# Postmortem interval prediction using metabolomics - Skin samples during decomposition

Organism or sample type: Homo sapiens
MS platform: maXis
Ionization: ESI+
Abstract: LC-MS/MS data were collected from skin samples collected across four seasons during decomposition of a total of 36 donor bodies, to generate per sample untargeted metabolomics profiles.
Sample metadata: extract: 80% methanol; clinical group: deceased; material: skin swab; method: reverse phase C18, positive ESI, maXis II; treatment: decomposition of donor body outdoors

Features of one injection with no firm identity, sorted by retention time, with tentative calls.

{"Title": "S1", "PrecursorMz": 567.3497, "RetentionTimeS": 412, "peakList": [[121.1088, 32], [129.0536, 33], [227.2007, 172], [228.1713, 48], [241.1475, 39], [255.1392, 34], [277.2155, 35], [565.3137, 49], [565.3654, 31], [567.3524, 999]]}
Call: Ion formula probably C29H52NaO9+. This ion alone may not settle the call.

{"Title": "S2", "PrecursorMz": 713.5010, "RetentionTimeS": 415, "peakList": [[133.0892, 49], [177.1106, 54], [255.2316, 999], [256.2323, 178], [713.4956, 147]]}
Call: [M+H]+ of C36H72O13; a weak lead is CCCCCCCCCCCCCC(=O)OCCOCCOCCOCCOCCOCCOCCOCCOCCOCCOCCO or something close to it.
Assigned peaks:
- 255.2316: C16H31O2+
- 177.1106: C8H17O4+
Possible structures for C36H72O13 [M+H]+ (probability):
- CCCCCCCCCCCCCC(=O)OCCOCCOCCOCCOCCOCCOCCOCCOCCOCCOCCO (70%)
- none of these (30%)

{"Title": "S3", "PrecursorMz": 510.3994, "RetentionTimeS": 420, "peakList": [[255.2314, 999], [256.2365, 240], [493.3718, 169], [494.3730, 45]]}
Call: [M+NH4]+ of C26H52O8; a weak lead is CCCCCCCCCCCCCC(=O)OCCOCCOCCOCCOCCOCCO or something close to it. Likely class: Fatty Acyls.
Assigned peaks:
- 493.3718: C26H53O8+ loss of NH3
- 255.2314: C16H31O2+
Possible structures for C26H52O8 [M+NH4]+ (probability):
- CCCCCCCCCCCCCC(=O)OCCOCCOCCOCCOCCOCCO (57%)
- none of these (43%)

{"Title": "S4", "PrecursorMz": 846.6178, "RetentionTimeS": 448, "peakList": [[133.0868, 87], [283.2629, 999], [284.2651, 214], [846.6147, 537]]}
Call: [M+NH4]+ of C42H84O15; probably CCCCCCCCCCCCCCCC(=O)OCCOCCOCCOCCOCCOCCOCCOCCOCCOCCOCCOCCOCCO or a near isomer.
Assigned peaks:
- 846.6147: C42H88NO15+ (precursor)
- 283.2629: C18H35O2+
- 133.0868: C6H13O3+
Possible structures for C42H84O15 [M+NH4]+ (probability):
- CCCCCCCCCCCCCCCC(=O)OCCOCCOCCOCCOCCOCCOCCOCCOCCOCCOCCOCCOCCO (70%)
- none of these (30%)

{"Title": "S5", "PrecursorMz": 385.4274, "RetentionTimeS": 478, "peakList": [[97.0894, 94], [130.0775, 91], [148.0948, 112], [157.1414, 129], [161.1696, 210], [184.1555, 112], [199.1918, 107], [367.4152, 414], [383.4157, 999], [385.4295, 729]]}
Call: Precursor loses H2O to 367.4152. No formula scored well. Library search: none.

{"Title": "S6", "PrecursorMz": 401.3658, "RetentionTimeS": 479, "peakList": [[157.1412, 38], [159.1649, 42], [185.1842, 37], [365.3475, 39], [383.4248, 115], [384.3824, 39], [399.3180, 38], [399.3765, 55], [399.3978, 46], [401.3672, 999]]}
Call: Precursor loses 2 H2O to 365.3475. No formula scored well. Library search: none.

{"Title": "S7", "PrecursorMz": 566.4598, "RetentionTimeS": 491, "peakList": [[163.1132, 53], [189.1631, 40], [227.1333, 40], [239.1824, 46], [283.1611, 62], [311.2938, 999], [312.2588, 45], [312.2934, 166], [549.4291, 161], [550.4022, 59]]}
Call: [M+NH4]+ of C30H60O8; a weak lead is CCCCCCCCCCCCCCCCCC(=O)OCCOCCOCCOCCOCCOCCO or something close to it. Likely class: Fatty Acyls.
Assigned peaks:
- 311.2938: C20H39O2+
- 189.1631: C14H21+
- 163.1132: C11H15O+
Possible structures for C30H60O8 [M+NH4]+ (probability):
- CCCCCCCCCCCCCCCCCC(=O)OCCOCCOCCOCCOCCOCCO (66%)
- none of these (34%)

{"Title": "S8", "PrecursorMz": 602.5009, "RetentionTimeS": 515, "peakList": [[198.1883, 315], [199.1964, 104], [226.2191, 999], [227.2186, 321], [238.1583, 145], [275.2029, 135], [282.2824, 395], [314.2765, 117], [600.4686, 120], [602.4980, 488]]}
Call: Ion formula probably C34H68NO7+. This scan alone may not settle the call.
Assigned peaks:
- 602.4980: C34H68NO7+ (precursor)
- 282.2824: C18H36NO+
- 275.2029: C18H27O2+
- 238.1583: C17H20N+
- 226.2191: C14H28NO+

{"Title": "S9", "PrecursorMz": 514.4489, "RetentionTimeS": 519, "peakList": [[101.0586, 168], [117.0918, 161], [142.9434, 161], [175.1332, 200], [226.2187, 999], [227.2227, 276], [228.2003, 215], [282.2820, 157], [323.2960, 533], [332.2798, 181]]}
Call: Likely formula C30H59NO5 ([M+H]+, ion C30H60NO5+). This scan alone may not settle the call.
Assigned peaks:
- 332.2798: C18H38NO4+
- 323.2960: C21H39O2+
- 282.2820: C18H36NO+
- 226.2187: C14H28NO+
- 175.1332: C9H19O3+
- 117.0918: C6H13O2+
- 101.0586: C5H9O2+
Possible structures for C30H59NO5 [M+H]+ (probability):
- CCCCCCCCCCCC(=O)NCCOCCOCCOC(=O)CCCCCCCCCCC (in silico) (13%)
- none of these (87%)
